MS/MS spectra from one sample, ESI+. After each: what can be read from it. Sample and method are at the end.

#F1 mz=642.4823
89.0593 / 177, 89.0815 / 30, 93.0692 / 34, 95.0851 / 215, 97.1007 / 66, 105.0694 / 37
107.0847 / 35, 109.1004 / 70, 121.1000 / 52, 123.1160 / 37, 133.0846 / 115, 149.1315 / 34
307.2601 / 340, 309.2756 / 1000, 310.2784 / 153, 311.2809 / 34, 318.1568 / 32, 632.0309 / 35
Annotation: Small ions: 121.1000 C9H13+, 109.1004 C8H13+, 97.1007 C7H13+, 95.0851 C7H11+, 89.0593 C4H9O2+. Commonly read as 89.0593 (polyethylene glycol unit), though other structures fit. No formula scored well. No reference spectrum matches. Retention time: 16.9 min.

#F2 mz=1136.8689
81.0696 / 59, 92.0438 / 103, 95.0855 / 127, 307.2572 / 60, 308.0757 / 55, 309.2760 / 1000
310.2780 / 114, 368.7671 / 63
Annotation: Small ions: 95.0855 C7H11+, 81.0696 C6H9+. No formula scored well. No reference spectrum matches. Retention time: 16.9 min.

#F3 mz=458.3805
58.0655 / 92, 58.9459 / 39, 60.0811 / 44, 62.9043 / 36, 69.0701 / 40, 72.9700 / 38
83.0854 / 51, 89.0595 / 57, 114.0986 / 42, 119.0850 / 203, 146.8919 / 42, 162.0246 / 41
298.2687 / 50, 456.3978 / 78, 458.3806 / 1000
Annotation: Composition C26H52NO5+; not identified further. This scan alone may not settle the call. (p = 0.93). Retention time: 17.0 min.
Fragment ions: 458.3806 = C26H52NO5+ precursor | 119.0850 = C9H11+ | 83.0854 = C6H11+ | 69.0701 = C5H9+ | 60.0811 = C3H10N+ | 58.0655 = C3H8N+

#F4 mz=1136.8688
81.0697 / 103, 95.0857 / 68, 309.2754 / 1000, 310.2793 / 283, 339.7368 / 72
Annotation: Small ions: 95.0857 C7H11+, 81.0697 C6H9+. No formula scored well. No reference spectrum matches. Retention time: 17.0 min.

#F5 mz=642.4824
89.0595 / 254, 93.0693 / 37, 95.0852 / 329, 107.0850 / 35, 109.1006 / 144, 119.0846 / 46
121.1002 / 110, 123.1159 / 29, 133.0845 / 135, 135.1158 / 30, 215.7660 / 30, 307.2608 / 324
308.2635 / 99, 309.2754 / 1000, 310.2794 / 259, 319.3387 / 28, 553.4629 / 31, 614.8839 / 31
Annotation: Small ions: 121.1002 C9H13+, 109.1006 C8H13+, 95.0852 C7H11+, 89.0595 C4H9O2+. Commonly read as 89.0595 (polyethylene glycol unit), though other structures fit. No formula scored well. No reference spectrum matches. Retention time: 17.0 min.

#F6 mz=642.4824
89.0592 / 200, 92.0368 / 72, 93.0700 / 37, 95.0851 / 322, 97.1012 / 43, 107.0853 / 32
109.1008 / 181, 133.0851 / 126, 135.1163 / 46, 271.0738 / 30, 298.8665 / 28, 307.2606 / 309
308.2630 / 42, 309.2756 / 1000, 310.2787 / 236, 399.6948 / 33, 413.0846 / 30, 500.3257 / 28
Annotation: Small ions: 133.0851 C6H13O3+, 109.1008 C8H13+, 95.0851 C7H11+, 89.0592 C4H9O2+. Commonly read as 89.0592 (polyethylene glycol unit), though other structures fit. No formula scored well. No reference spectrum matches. Retention time: 17.0 min.

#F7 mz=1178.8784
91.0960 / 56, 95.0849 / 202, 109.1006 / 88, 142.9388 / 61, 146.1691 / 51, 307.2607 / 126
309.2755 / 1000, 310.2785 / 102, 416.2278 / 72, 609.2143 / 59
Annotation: Small ions: 109.1006 C8H13+, 95.0849 C7H11+. No formula scored well. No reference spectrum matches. Retention time: 17.1 min.

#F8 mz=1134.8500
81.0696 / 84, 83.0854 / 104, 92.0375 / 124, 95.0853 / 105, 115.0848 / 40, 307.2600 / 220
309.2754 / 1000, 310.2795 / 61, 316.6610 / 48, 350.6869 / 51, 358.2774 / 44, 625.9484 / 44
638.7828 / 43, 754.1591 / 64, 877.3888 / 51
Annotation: Small ions: 95.0853 C7H11+, 83.0854 C6H11+, 81.0696 C6H9+. No formula scored well. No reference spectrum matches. Retention time: 17.1 min.

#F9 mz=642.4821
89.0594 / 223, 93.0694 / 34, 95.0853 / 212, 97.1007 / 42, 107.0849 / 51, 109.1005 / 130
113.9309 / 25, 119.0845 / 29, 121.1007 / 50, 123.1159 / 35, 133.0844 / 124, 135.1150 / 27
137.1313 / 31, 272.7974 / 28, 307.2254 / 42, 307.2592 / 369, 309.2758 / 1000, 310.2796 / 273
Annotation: Small ions: 121.1007 C9H13+, 109.1005 C8H13+, 107.0849 C8H11+, 95.0853 C7H11+, 89.0594 C4H9O2+. Commonly read as 89.0594 (polyethylene glycol unit), though other structures fit. No formula scored well. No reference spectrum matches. Retention time: 17.1 min.

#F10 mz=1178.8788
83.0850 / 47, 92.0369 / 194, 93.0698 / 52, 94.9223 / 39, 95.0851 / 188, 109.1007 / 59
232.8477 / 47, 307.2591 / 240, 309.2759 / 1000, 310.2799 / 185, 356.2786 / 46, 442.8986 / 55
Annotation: Small ions: 109.1007 C8H13+, 95.0851 C7H11+, 93.0698 C7H9+. No formula scored well. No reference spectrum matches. Retention time: 17.1 min.

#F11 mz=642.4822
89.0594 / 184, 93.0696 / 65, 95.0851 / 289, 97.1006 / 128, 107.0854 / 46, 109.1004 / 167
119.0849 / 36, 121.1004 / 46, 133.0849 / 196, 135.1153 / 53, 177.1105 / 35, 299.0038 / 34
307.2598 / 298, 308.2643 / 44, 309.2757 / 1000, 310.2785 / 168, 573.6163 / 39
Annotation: Small ions: 135.1153 C10H15+, 109.1004 C8H13+, 97.1006 C7H13+, 95.0851 C7H11+, 93.0696 C7H9+, 89.0594 C4H9O2+. Commonly read as 89.0594 (polyethylene glycol unit), though other structures fit. No formula scored well. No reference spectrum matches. Retention time: 17.1 min.

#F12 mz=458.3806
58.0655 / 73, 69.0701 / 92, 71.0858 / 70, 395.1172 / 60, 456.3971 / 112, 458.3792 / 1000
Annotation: Composition C26H52NO5+; not identified further. This scan alone may not settle the call. (p = 0.93). Retention time: 17.2 min.
Fragment ions: 458.3792 = C26H52NO5+ precursor | 71.0858 = C5H11+ | 69.0701 = C5H9+ | 58.0655 = C3H8N+

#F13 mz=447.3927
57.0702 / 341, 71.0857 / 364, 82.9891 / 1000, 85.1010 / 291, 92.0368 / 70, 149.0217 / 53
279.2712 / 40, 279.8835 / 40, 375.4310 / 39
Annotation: C26H56O3P+; most likely C26H55O3P as [M+H]+. No structure assigned. (p = 0.87). Retention time: 17.2 min.
Fragment ions: 85.1010 = C6H13+ | 82.9891 = H4O3P+ | 71.0857 = C5H11+ | 57.0702 = C4H9+
Ranked candidates for C26H55O3P [M+H]+: 30% ditridecyl hydrogen phosphite, CCCCCCCCCCCCCOP(O)OCCCCCCCCCCCCC | 7% bis(11-methyldodecyl) hydrogen phosphite, CC(C)CCCCCCCCCCOP(O)OCCCCCCCCCCC(C)C | 4% octyl bis(3,5,5-trimethylhexyl) phosphite, CCCCCCCCOP(OCCC(C)CC(C)(C)C)OCCC(C)CC(C)(C)C | 4% decyl dioctyl phosphite, CCCCCCCCCCOP(OCCCCCCCC)OCCCCCCCC | 3% CC(C)CCCCCCCOP(OCCCCCC(C)C)OCCCCCC(C)C (in silico) | 52% not listed

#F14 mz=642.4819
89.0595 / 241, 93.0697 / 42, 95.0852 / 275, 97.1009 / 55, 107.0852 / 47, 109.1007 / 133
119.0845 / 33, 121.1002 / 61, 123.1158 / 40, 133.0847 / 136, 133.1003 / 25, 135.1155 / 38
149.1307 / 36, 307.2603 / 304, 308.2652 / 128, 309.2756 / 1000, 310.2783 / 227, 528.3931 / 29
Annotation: Small ions: 121.1002 C9H13+, 109.1007 C8H13+, 97.1009 C7H13+, 95.0852 C7H11+, 89.0595 C4H9O2+. Commonly read as 89.0595 (polyethylene glycol unit), though other structures fit. No formula scored well. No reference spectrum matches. Retention time: 17.2 min.

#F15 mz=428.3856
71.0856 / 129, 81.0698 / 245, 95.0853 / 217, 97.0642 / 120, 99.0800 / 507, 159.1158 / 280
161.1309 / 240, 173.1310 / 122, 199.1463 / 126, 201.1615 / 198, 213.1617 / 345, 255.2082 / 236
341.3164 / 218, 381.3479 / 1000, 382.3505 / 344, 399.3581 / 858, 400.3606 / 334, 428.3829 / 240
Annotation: Ranked ion formulas (unconfirmed): C29H50NO+ (85% of fragment height). The first would be C29H49NO as [M+H]+. Assuming C29H50NO+: assigned ions: 399.3581 C28H47O+, 381.3479 C28H45+, 341.3164 C25H41+, 255.2082 C19H27+, 213.1617 C16H21+, 201.1615 C15H21+, 199.1463 C15H19+, 173.1310 C13H17+, 161.1309 C12H17+, 159.1158 C12H15+, 99.0800 C6H11O+, 97.0642 C6H9O+, 95.0853 C7H11+, 81.0698 C6H9+, 71.0856 C5H11+. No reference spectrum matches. Retention time: 17.3 min.

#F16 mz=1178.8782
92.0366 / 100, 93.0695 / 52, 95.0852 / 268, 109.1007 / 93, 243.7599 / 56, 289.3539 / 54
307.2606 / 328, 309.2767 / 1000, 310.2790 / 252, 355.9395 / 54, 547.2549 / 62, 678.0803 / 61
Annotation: Small ions: 109.1007 C8H13+, 95.0852 C7H11+, 93.0695 C7H9+. No formula scored well. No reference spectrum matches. Retention time: 17.3 min.

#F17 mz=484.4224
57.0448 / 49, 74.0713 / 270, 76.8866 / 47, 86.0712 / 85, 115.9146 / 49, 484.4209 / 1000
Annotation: Ranked ion formulas (unconfirmed): C31H54N3O+ (70% of fragment height). The first would be C31H53N3O as [M+H]+. Assuming C31H54N3O+: main product ions: 86.0712 C3H8N3+, 57.0448 C2H5N2+. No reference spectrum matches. Retention time: 17.3 min.

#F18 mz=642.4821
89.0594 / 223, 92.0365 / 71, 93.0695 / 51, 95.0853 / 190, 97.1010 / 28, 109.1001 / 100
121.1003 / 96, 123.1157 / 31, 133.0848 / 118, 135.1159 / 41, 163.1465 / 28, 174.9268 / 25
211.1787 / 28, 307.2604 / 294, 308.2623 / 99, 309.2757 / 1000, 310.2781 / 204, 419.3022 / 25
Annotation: Small ions: 121.1003 C9H13+, 109.1001 C8H13+, 95.0853 C7H11+, 93.0695 C7H9+, 89.0594 C4H9O2+. Commonly read as 89.0594 (polyethylene glycol unit), though other structures fit. No formula scored well. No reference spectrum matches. Retention time: 17.3 min.

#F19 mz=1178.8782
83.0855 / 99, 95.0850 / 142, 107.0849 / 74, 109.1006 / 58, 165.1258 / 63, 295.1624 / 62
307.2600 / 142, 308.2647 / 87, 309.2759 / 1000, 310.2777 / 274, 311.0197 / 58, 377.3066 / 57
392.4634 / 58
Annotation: Small ions: 109.1006 C8H13+, 107.0849 C8H11+, 95.0850 C7H11+, 83.0855 C6H11+. No formula scored well. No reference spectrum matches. Retention time: 17.3 min.

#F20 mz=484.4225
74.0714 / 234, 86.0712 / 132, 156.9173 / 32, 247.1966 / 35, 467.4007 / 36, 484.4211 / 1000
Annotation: Small ions: 74.0714 C2H8N3+. Ranked ion formulas (unconfirmed): C31H54N3O+ (60% of fragment height). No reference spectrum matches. Retention time: 17.3 min.

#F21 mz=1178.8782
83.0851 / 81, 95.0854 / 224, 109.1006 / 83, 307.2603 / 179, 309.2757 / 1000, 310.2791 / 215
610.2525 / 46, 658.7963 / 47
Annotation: Small ions: 109.1006 C8H13+, 95.0854 C7H11+, 83.0851 C6H11+. No formula scored well. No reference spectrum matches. Retention time: 17.3 min.

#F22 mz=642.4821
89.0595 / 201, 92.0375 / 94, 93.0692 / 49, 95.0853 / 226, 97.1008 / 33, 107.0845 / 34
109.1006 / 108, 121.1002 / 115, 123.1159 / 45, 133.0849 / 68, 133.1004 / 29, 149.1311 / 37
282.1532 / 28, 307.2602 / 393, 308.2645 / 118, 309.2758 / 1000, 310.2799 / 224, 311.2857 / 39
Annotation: Small ions: 121.1002 C9H13+, 109.1006 C8H13+, 95.0853 C7H11+, 89.0595 C4H9O2+. Commonly read as 89.0595 (polyethylene glycol unit), though other structures fit. No formula scored well. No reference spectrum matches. Retention time: 17.3 min.

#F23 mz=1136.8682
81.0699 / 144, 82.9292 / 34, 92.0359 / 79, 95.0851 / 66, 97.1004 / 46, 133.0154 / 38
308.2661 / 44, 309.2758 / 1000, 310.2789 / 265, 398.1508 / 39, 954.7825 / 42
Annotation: Small ions: 95.0851 C7H11+, 81.0699 C6H9+. No formula scored well. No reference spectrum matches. Retention time: 17.4 min.

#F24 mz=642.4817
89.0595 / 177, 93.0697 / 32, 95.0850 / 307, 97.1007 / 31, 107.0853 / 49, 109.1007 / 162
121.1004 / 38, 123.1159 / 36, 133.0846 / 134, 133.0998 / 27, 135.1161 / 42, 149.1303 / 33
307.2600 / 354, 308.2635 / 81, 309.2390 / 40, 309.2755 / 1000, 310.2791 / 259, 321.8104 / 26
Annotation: Small ions: 109.1007 C8H13+, 95.0850 C7H11+, 89.0595 C4H9O2+. Commonly read as 89.0595 (polyethylene glycol unit), though other structures fit. No formula scored well. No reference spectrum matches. Retention time: 17.4 min.

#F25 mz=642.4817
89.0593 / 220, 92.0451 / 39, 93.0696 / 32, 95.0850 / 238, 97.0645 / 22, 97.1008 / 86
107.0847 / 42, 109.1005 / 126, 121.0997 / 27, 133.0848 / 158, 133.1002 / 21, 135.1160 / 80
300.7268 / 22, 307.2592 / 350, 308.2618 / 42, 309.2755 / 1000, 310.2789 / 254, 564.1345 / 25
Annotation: Small ions: 135.1160 C10H15+, 109.1005 C8H13+, 97.1008 C7H13+, 95.0850 C7H11+, 89.0593 C4H9O2+. Commonly read as 89.0593 (polyethylene glycol unit), though other structures fit. No formula scored well. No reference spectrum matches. Retention time: 17.4 min.

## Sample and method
Sample origin: Theonella swinhoei
Mass spectrometer: Q Exactive
Strain: yellow chemotype
Material: whole sponge
Study: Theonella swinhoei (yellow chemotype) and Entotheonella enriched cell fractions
